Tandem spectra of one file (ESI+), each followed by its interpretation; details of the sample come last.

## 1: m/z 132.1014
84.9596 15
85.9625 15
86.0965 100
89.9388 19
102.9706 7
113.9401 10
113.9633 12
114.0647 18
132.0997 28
Likely formula C6H13NO2 ([M+H]+, ion C6H14NO2+). This scan alone may not settle the call. It comes off at 43 s.
Possible structures for C6H13NO2 [M+H]+ (probability): Leucine, CC(C)CC(N)C(=O)O 0.21; Isoleucine, CCC(C)C(N)C(=O)O 0.04; something else 0.75
Fragment ions: 86.0965 = C5H12N+ loss of CH2O2

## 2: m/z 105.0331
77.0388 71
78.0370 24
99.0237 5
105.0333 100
Best ion formula, uncertain: C7H5O+. It comes off at 117 s.
Fragment ions: 77.0388 = C6H5+ loss of CO; 105.0333 = C7H5O+ (precursor)

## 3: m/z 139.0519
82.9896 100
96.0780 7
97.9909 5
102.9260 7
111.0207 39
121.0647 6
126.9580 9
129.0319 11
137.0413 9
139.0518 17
Likely formula C4H11O3P ([M+H]+, ion C4H12O3P+). It comes off at 161 s.
Possible structures for C4H11O3P [M+H]+ (probability): diethyl phosphonate, CCO[PH](=O)OCC 0.43; diethyl hydrogen phosphite, CCOP(O)OCC 0.07; Butylphosphonic acid, CCCCP(=O)(O)O 0.04; something else 0.46
Fragment ions: 82.9896 = H4O3P+ loss of C4H8; 111.0207 = C2H8O3P+ loss of C2H4; 139.0518 = C4H12O3P+ (precursor)

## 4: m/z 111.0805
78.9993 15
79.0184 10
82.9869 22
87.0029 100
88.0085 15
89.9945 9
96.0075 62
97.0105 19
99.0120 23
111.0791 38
Best ion formula, uncertain: C7H11O+. This spectrum alone may not be enough to confirm it. Some main peaks are unassigned, so the spectrum may be mixed. It comes off at 162 s.

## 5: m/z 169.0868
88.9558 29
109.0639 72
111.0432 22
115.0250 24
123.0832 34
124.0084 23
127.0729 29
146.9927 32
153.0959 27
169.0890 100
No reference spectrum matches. No confident formula. It comes off at 170 s.

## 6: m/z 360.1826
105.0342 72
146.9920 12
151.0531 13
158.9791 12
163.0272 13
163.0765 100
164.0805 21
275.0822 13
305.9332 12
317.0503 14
Best ion formula, uncertain: C20H26NO5+. This scan alone may not settle the call. It comes off at 171 s.

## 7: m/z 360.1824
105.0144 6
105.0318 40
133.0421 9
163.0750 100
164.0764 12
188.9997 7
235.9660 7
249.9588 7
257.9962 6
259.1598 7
Best ion formula, uncertain: C20H26NO5+. This scan alone may not settle the call. It comes off at 194 s.
Fragment ions: 163.0750 = C10H11O2+ loss of C10H15NO3

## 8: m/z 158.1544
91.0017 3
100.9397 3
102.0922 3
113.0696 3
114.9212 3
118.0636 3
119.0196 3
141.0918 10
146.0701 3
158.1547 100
Best ion formula, uncertain: C9H20NO+. This scan alone may not settle the call. It comes off at 224 s.

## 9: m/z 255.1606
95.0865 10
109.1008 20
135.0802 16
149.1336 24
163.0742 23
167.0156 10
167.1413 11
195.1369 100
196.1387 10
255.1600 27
Best ion formula, uncertain: C14H23O4+. This scan alone may not settle the call. It comes off at 226 s.
Fragment ions: 95.0865 = C7H11+ loss of C7H12O4; 109.1008 = C8H13+ loss of C6H10O4; 135.0802 = C9H11O+ loss of C5H12O3; 195.1369 = C12H19O2+ loss of C2H4O2; 255.1600 = C14H23O4+ (precursor)

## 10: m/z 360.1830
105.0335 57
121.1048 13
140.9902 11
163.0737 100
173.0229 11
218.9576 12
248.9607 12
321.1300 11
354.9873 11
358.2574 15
Best ion formula, uncertain: C20H26NO5+. This scan alone may not settle the call. Some main peaks are unassigned, so the spectrum may be mixed. It comes off at 250 s.

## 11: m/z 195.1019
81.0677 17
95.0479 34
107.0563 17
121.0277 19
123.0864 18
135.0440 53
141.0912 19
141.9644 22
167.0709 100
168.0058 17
Likely formula C11H14O3 ([M+H]+, ion C11H15O3+). It comes off at 266 s.

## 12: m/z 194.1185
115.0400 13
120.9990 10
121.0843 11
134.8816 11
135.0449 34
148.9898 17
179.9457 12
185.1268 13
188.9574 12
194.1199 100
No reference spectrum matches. No confident formula. Mass differences fit C3H9N to 135.0449. It comes off at 325 s.

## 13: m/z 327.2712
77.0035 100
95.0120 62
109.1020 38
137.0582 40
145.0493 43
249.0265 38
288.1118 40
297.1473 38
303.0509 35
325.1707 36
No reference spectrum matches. No confident formula. Fragments with one fitting formula: 109.1020 C8H13+, 95.0120 C5H3O2+. It comes off at 357 s.

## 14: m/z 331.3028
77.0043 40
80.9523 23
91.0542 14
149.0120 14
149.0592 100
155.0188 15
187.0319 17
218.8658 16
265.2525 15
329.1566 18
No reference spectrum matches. No confident formula. Fragments with one fitting formula: 91.0542 C7H7+. It comes off at 377 s.

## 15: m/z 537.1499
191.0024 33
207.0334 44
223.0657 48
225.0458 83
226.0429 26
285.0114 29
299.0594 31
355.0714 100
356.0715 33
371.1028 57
Likely siloxane background ion. It comes off at 434 s.

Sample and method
MS platform: maXis
Run details: run type: blank
Data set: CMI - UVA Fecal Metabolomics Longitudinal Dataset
Tags: CMI, GNPS, Fecal, Metabolomics
Accession: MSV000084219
